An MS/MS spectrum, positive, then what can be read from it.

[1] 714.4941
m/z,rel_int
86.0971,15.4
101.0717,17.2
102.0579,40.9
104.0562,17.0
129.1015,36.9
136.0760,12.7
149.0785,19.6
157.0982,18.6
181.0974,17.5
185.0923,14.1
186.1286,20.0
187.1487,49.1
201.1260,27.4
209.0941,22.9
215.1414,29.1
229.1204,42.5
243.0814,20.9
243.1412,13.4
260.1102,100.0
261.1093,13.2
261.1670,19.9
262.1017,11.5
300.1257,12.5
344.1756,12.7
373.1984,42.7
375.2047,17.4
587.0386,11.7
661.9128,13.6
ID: Fragments with one fitting formula: 136.0760 C8H10NO+, 101.0717 C4H9N2O+, 86.0971 C5H12N+. Elutes at 272 s.

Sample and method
Source: Mus musculus
Acquired on: maXis
Preparation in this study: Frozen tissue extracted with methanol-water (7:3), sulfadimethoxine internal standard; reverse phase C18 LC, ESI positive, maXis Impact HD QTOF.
Material: blood
Extract: methanol-water (7:3)
Method: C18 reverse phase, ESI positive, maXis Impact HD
Health: healthy
Treatment: gavage of Taurocholic acid
Background: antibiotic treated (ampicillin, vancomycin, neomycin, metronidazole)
Study: Antibiotic Mice All Tissue
Tags: Antibiotics, Bile Acids, Mice tissue
MassIVE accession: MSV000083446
